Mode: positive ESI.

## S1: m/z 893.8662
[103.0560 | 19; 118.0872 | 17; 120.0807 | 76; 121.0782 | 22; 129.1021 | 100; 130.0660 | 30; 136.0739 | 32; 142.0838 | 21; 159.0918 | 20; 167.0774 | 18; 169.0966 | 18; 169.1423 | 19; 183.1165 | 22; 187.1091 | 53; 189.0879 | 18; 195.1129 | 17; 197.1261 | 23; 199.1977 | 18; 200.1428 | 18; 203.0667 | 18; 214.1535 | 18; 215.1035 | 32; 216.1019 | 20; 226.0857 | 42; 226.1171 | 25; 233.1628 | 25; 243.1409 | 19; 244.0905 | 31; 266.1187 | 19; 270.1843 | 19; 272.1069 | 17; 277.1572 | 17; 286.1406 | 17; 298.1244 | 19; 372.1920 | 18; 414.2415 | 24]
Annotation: Small ions: 130.0660 C9H8N+, 120.0807 C8H10N+, 118.0872 C5H12NO2+. Possible markers: 130.0660 (indole methylene), 120.0807 (phenylalanine immonium). Formula: undetermined. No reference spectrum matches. tR 404 s.

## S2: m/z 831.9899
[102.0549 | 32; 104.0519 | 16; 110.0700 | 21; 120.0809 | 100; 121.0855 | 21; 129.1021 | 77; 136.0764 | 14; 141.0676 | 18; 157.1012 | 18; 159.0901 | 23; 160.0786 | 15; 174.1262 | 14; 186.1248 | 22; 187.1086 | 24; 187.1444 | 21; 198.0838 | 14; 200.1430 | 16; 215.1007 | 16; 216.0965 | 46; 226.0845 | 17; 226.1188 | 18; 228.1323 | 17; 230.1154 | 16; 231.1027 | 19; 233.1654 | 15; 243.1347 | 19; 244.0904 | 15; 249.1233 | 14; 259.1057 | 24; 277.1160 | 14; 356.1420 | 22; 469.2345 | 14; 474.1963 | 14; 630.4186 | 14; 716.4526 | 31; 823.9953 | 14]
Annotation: Small ions: 157.1012 C12H13+, 136.0764 C8H10NO+, 120.0809 C8H10N+, 102.0549 C4H8NO2+. Possible markers: 120.0809 (phenylalanine immonium). Formula: undetermined. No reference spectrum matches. tR 406 s.

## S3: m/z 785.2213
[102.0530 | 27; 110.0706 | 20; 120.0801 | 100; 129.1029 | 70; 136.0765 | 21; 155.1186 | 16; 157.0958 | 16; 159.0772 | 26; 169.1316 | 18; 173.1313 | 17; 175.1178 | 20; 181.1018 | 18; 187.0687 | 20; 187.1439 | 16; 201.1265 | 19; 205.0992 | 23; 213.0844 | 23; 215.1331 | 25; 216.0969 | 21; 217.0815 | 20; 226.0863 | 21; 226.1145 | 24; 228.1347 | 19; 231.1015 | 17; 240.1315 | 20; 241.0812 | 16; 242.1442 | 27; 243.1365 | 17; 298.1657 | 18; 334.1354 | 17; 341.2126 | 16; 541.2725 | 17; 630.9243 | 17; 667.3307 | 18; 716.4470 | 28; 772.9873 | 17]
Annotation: Small ions: 155.1186 C8H15N2O+, 136.0765 C8H10NO+. Possible markers: 136.0765 (tyrosine immonium). Formula: undetermined. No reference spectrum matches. tR 408 s.

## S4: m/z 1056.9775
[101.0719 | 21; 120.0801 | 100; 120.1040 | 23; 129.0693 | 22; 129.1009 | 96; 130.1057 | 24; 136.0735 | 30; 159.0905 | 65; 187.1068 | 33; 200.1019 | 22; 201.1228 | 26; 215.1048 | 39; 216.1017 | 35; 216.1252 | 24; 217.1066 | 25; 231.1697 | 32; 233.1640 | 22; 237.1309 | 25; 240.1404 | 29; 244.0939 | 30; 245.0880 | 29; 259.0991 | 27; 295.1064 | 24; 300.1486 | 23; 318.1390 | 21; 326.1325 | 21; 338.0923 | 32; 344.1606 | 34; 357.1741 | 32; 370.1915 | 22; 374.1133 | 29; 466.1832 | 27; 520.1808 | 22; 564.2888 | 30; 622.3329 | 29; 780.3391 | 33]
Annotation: Small ions: 129.0693 C10H9+, 120.0801 C8H10N+, 101.0719 C4H9N2O+. Possible markers: 120.0801 (phenylalanine immonium). Formula: undetermined. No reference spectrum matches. tR 410 s.

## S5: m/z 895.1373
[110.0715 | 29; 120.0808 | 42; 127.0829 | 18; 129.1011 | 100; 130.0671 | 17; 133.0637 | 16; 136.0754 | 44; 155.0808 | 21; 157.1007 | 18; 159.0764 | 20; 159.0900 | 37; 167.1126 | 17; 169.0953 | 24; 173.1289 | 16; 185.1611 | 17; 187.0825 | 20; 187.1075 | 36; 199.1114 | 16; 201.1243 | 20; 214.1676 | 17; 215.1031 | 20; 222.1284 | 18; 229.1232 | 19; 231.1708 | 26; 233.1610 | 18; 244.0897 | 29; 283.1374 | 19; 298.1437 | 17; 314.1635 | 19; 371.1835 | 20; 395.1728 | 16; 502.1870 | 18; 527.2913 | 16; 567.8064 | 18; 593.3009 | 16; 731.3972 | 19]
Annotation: Small ions: 157.1007 C12H13+, 120.0808 C8H10N+. Possible markers: 120.0808 (phenylalanine immonium). Formula: undetermined. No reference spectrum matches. tR 411 s.

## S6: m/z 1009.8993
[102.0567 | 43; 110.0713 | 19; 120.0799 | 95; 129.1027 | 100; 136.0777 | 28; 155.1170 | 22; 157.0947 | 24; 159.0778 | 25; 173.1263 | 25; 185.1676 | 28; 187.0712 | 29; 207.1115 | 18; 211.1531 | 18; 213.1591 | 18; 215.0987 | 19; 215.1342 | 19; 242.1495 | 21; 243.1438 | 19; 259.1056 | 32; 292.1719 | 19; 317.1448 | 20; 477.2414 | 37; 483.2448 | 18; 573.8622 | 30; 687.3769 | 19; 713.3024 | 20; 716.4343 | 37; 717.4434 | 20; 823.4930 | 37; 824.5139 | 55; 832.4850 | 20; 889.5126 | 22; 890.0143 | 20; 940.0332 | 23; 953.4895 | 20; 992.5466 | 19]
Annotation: Formula: undetermined. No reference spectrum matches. tR 413 s.

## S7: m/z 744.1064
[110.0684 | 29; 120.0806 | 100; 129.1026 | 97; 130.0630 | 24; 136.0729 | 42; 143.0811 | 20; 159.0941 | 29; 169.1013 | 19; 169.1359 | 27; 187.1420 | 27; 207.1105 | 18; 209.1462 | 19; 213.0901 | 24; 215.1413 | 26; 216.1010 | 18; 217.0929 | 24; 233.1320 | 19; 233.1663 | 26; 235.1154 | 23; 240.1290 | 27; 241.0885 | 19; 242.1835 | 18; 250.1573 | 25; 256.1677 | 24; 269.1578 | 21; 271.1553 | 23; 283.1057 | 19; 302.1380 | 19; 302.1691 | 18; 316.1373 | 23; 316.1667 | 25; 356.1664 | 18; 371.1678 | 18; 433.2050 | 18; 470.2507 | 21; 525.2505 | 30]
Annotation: Small ions: 169.1013 C13H13+, 120.0806 C8H10N+. Possible markers: 120.0806 (phenylalanine immonium). Formula: undetermined. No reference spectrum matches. tR 422 s.

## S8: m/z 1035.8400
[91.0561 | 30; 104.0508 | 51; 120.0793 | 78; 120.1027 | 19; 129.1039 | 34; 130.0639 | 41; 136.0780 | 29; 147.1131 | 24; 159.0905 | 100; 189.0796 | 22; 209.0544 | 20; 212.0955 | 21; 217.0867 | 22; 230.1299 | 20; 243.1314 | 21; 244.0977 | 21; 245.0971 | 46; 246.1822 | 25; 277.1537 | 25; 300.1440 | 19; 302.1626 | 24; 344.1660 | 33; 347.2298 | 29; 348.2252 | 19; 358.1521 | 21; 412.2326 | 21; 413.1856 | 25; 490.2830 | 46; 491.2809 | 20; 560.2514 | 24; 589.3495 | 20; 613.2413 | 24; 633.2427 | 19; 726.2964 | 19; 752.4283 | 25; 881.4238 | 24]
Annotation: Small ions: 120.1027 C5H14NO2+. Formula: undetermined. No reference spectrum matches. tR 427 s.

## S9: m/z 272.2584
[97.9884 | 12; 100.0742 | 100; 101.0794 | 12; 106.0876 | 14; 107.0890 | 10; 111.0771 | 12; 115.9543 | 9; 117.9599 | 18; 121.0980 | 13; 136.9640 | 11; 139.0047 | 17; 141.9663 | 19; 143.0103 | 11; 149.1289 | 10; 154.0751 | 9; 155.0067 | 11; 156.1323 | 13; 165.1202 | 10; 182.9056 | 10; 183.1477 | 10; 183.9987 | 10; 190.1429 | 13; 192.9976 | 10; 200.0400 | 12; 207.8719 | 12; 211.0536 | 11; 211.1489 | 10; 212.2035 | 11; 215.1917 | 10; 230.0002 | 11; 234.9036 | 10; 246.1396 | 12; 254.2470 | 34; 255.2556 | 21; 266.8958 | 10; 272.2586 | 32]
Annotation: Ion formula C16H34NO2+; adduct and structure open. Some main peaks are unassigned, so the spectrum may be mixed. tR 444 s.

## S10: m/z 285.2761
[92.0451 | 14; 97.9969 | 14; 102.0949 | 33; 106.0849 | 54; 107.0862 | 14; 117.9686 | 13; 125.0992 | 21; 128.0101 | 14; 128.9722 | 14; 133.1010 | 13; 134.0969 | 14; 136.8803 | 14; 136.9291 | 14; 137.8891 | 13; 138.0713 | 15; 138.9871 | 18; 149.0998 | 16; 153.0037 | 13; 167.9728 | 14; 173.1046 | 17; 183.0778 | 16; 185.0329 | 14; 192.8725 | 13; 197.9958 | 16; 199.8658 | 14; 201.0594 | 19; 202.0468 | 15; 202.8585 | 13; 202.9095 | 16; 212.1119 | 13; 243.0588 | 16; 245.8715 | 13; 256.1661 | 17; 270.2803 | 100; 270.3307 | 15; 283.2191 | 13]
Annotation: Formula: undetermined. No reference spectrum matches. tR 447 s.

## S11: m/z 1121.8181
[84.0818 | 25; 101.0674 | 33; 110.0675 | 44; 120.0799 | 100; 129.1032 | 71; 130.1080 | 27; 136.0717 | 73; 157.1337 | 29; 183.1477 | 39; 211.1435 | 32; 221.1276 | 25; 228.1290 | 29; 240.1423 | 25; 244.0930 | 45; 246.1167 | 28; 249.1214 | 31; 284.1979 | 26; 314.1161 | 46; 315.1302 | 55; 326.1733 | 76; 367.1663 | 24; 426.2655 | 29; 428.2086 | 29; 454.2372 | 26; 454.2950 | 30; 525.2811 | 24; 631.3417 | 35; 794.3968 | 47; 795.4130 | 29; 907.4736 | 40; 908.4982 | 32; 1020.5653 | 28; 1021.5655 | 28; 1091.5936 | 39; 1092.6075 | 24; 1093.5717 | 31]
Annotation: Small ions: 84.0818 C5H10N+. Possible markers: 84.0818 (lysine or pipecolate immonium). Formula: undetermined. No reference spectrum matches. tR 451 s.

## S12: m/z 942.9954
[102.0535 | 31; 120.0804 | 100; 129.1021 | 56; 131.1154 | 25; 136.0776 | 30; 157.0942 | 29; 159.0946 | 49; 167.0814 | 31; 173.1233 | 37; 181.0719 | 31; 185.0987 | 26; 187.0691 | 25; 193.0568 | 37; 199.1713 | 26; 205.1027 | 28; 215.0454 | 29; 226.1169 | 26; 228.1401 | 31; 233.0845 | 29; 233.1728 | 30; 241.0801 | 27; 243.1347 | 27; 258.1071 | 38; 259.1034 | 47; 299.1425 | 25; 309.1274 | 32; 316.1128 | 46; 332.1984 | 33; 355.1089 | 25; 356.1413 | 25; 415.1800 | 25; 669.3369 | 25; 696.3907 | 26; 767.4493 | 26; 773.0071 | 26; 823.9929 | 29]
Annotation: Small ions: 120.0804 C8H10N+, 102.0535 C4H8NO2+. Possible markers: 120.0804 (phenylalanine immonium). Formula: undetermined. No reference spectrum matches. tR 454 s.

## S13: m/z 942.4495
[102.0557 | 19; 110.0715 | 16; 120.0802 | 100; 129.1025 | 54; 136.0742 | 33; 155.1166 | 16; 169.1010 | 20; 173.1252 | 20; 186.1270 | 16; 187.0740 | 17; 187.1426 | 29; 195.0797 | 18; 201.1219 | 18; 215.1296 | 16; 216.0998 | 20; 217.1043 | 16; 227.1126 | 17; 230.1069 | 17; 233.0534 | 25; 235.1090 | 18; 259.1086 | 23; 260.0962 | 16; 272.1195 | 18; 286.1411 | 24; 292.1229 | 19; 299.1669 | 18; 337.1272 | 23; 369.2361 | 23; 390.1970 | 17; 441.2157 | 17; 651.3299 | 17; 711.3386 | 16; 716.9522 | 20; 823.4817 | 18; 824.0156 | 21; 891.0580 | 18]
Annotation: Small ions: 169.1010 C13H13+, 120.0802 C8H10N+, 102.0557 C4H8NO2+. Possible markers: 120.0802 (phenylalanine immonium). Formula: undetermined. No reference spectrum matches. tR 461 s.

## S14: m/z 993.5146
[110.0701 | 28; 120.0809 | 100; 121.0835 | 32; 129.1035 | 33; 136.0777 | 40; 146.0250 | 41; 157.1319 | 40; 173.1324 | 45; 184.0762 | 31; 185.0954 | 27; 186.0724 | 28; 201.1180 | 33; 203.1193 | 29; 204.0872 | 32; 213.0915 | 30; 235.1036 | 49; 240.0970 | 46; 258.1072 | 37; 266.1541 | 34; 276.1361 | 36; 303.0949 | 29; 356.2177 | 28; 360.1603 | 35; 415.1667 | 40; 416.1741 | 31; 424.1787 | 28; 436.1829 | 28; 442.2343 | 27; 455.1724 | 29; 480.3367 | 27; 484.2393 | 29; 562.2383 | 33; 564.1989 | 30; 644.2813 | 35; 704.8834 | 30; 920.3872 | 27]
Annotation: Small ions: 173.1324 C13H17+, 120.0809 C8H10N+. Possible markers: 120.0809 (phenylalanine immonium). Formula: undetermined. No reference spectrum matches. tR 469 s.

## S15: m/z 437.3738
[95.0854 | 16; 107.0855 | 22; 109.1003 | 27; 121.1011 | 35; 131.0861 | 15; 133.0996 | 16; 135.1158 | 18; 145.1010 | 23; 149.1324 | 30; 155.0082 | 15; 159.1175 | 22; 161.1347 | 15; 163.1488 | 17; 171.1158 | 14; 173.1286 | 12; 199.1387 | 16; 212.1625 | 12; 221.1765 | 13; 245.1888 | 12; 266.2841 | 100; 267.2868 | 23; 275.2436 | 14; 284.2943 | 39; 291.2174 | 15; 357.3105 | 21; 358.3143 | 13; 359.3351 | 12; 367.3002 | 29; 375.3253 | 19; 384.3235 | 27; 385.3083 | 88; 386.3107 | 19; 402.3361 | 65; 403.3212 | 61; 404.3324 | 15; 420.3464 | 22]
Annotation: Losses from the precursor: NH3 to 420.3464, H2O + NH3 to 402.3361. Tentative formulas, best first: C26H49N2O3+ 0.79. The first would be C26H48N2O3 as [M+H]+. Under C26H49N2O3+: fragments: 420.3464 C26H46NO3+, 402.3361 C26H44NO2+, 384.3235 C26H42NO+, 375.3253 C25H43O2+, 357.3105 C20H41N2O3+, 284.2943 C18H38NO+, 266.2841 C18H36N+, 212.1625 C12H22NO2+, 173.1286 C8H17N2O2+, 171.1158 C13H15+, 163.1488 C12H19+, 159.1175 C12H15+, 149.1324 C11H17+, 145.1010 C11H13+, 135.1158 C10H15+, 133.0996 C10H13+, 131.0861 C10H11+, 121.1011 C9H13+, 109.1003 C8H13+, 107.0855 C8H11+, 95.0854 C7H11+. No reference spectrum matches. tR 537 s.

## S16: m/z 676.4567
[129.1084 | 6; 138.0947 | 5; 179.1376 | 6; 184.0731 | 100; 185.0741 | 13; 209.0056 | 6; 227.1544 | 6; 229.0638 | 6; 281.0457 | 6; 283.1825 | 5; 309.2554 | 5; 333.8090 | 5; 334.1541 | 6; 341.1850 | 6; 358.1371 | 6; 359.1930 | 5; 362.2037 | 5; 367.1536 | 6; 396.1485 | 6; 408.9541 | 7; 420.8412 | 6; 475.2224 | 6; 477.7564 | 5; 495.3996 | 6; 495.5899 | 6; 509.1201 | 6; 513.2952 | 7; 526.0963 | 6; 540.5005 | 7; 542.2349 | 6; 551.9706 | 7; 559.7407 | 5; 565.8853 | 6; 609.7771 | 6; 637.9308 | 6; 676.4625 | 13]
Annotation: A weak lead: PS 29:0, C35H68NO10P, [M+H-H2O]+. tR 564 s.
Peak assignments: 184.0731 C5H15NO4P+; 209.0056 C2H10O9P+; 229.0638 C17H9O+; 334.1541 C18H25NO3P+; 341.1850 C18H30O4P+; 495.3996 C30H55O5+; 540.5005 C33H66NO4+

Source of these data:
Species: Homo sapiens
Acquired on: maXis
Preparation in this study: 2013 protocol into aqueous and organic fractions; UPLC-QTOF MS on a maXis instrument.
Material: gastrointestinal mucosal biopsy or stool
Method: aqueous extract, maXis
Dataset: Human dataset
MassIVE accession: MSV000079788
